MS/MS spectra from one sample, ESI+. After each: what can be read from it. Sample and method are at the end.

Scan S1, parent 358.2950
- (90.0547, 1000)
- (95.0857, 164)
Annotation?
Ion formula C20H40NO4+; adduct and structure open. A better scan would help confirm this. (p = 0.98). tR 1208 s.

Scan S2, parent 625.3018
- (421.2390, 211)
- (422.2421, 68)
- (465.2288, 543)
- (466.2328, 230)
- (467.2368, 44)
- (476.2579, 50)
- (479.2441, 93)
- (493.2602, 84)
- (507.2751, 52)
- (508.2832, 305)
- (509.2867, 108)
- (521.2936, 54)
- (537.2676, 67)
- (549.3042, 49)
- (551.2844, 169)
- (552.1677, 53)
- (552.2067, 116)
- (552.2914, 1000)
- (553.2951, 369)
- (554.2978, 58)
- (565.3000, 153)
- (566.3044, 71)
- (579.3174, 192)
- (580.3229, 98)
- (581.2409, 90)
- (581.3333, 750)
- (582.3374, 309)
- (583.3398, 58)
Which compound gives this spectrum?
Ion formula probably C36H41N4O6+. A better scan would help confirm this. tR 1209 s.

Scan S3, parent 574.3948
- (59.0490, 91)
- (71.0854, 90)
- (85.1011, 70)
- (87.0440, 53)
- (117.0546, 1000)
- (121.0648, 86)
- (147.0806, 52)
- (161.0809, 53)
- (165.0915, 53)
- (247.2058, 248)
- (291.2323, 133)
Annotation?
Tentatively CCCCCCCCCc1ccc(OCCOCCOCCOCCOCCOCCOCC(=O)OC)cc1 or a related isomer (C30H52O9, [M+NH4]+). Likely class: Phenol ethers. (p = 0.53). tR 1213 s.
Structure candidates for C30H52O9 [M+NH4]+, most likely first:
  41% CCCCCCCCCc1ccc(OCCOCCOCCOCCOCCOCCOCC(=O)OC)cc1
  19% CCCCCCCCCc1ccc(OCCOCCOCCOCCOCCOCCOCCC(=O)O)cc1
  40% none of these

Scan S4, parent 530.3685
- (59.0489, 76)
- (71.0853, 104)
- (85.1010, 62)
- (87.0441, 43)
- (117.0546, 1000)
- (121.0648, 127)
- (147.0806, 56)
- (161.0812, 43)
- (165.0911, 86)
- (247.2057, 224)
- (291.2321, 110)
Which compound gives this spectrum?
Tentatively CCCCCCCCCc1ccc(OCCOCCOCCOCCOCCOCC(=O)OC)cc1 or a related isomer (C28H48O8, [M+NH4]+). (p = 0.51). tR 1218 s.
Structure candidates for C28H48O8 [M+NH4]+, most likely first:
  27% CCCCCCCCCc1ccc(OCCOCCOCCOCCOCCOCC(=O)OC)cc1
  9% CCCCCCC(C)(C)c1ccc(OCCOCCOCCOCCOCCOCC(=O)OC)cc1 (in silico)
  64% none of these

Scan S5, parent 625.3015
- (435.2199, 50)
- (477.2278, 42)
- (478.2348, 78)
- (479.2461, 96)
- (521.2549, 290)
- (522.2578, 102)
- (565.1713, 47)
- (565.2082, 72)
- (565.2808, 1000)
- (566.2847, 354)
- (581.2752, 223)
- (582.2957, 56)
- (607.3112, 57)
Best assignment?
Precursor loses C2H4O2 to 565.2808. Ion formula probably C36H41N4O6+. (p = 0.51). tR 1223 s.

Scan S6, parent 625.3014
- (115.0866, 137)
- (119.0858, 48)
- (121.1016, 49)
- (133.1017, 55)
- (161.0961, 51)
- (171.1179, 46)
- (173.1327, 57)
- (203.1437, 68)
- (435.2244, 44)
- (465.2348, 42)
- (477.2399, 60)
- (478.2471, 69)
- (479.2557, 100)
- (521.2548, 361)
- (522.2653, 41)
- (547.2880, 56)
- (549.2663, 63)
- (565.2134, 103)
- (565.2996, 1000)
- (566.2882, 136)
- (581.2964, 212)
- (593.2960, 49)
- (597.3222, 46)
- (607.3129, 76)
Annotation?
Fragments with one fitting formula: 173.1327 C13H17+, 115.0866 C5H11N2O+. tR 1224 s.

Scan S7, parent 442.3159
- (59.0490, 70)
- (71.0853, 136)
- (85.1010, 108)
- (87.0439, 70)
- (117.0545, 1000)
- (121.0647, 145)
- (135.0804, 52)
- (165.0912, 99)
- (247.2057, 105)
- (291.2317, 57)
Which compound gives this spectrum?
Tentatively CCCCCCCCCc1ccc(OCCOCCOCCOCC(=O)OC)cc1 or a related isomer (C24H40O6, [M+NH4]+). (p = 0.52). tR 1225 s.
Structure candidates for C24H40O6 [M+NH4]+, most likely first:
  43% CCCCCCCCCc1ccc(OCCOCCOCCOCC(=O)OC)cc1
  4% CCCCCCC(C)(C)c1ccc(OCCOCCOCCOCC(=O)OC)cc1 (in silico)
  53% none of these

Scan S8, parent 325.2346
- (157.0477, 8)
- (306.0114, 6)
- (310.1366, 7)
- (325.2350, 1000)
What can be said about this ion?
C17H34NaO4+; most likely C17H34O4 as [M+Na]+. No structure assigned. tR 1228 s.

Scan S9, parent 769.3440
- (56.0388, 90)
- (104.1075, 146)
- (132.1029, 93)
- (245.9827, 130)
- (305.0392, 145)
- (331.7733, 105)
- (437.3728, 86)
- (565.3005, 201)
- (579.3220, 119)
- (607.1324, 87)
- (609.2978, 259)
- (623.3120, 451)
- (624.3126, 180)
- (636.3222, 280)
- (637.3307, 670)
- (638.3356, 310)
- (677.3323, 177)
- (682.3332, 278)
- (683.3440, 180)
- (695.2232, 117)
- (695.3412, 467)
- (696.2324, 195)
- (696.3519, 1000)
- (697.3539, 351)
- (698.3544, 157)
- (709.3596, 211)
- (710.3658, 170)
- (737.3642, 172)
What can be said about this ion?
Precursor loses C3H2O3 to 683.3440. Fragments with one fitting formula: 104.1075 C5H14NO+. tR 1229 s.

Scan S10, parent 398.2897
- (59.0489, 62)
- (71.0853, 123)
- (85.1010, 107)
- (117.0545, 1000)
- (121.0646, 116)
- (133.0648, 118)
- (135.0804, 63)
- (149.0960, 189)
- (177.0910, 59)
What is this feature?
Tentatively methyl 2-[2-[2-(4-nonylphenoxy)ethoxy]ethoxy]acetate, CCCCCCCCCc1ccc(OCCOCCOCC(=O)OC)cc1 or a related isomer (C22H36O5, [M+NH4]+). (p = 0.50). tR 1234 s.

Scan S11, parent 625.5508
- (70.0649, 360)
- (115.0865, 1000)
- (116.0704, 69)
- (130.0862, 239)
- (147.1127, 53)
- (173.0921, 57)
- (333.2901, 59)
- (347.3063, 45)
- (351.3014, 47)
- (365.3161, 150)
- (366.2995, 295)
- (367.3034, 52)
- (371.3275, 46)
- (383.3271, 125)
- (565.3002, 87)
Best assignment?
C37H73N2O5+; most likely C37H72N2O5 as [M+H]+. No structure assigned. (p = 0.96). tR 1237 s.
Structure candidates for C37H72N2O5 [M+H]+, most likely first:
  14% Ornithine-containing lipid, CC(C)CCCCCCCCCCCC(=O)OC(CCCCCCCCCCCC(C)C)CC(=O)NC(CCCN)C(=O)O
  4% CCCCCCCCCCCCCCCC(=O)OC(CCCCCCCC)CCCCCCC(=O)NC(CCCN)C(=O)O
  82% none of these

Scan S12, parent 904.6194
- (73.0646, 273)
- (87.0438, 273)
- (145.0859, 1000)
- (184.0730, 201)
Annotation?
Fragments with one fitting formula: 145.0859 C7H13O3+, 87.0438 C4H7O2+, 73.0646 C4H9O+. tR 1240 s.

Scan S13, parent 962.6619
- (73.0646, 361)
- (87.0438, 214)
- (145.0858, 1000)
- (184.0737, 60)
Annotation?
Fragments with one fitting formula: 145.0858 C7H13O3+, 87.0438 C4H7O2+, 73.0646 C4H9O+. tR 1252 s.

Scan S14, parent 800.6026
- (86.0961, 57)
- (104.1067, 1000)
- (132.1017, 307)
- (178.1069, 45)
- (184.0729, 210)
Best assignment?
Ion formula probably C48H82NO8+. tR 1259 s.

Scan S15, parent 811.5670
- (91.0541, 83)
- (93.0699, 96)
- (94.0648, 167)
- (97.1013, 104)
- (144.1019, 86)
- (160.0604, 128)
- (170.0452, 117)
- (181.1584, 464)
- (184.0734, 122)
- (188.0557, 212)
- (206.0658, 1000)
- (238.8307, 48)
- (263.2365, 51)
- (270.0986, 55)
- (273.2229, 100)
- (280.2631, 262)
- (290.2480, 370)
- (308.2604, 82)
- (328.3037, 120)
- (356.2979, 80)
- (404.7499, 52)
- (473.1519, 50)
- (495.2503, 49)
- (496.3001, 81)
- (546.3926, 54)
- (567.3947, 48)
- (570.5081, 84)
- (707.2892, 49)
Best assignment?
Fragments with one fitting formula: 160.0604 C6H10NO4+, 97.1013 C7H13+, 94.0648 C6H8N+. tR 1262 s.

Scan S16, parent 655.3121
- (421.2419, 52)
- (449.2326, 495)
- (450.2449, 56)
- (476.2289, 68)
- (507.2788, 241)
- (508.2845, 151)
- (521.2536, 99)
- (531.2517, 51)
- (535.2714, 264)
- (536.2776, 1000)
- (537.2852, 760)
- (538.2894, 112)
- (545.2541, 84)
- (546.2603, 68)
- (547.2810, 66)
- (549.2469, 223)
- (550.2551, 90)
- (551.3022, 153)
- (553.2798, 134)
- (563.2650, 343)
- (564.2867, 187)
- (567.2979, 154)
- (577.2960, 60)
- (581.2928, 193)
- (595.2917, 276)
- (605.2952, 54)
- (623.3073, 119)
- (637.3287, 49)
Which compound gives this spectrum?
Precursor loses C2H4O2 to 595.2917. Ion formula probably C37H43N4O7+. A better scan would help confirm this. (p = 0.79). tR 1271 s.

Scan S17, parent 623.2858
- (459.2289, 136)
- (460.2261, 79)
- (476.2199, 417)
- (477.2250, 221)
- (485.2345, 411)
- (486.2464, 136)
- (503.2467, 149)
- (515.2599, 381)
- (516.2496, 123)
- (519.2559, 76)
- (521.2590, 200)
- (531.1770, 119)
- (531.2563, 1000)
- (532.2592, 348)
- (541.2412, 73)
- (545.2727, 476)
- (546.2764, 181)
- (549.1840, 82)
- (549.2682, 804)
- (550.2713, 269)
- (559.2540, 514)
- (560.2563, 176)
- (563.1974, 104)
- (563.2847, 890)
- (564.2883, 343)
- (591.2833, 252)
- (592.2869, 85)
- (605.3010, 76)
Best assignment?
Ion formula probably C36H39N4O6+. tR 1274 s.

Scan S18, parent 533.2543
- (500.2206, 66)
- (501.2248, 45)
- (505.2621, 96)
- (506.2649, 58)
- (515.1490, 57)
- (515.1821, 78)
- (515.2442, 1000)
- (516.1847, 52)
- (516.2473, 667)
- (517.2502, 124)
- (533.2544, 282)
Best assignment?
Precursor loses H2O to 515.2442. C33H33N4O3+; most likely C33H32N4O3 as [M+H]+. No structure assigned. A better scan would help confirm this. (p = 0.75). tR 1277 s.

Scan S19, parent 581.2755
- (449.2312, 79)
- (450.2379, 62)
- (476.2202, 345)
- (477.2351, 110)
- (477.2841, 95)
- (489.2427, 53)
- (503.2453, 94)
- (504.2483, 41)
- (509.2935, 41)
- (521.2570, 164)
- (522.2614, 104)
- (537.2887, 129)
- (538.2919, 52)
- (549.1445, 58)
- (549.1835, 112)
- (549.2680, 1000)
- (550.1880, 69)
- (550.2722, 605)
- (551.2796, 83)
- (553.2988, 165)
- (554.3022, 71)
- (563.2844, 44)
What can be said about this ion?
Ion formula probably C34H37N4O5+. A better scan would help confirm this. tR 1281 s.

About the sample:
Source given for the study: environmental samples
Instrument: Q Exactive
Preparation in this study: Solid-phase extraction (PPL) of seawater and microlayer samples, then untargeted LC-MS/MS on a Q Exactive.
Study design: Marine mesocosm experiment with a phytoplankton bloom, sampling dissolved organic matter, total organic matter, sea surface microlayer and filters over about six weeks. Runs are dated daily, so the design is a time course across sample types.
Material: total organic matter
Extract: solid-phase extraction (PPL)
Setting: seaspray mesocosm
Study: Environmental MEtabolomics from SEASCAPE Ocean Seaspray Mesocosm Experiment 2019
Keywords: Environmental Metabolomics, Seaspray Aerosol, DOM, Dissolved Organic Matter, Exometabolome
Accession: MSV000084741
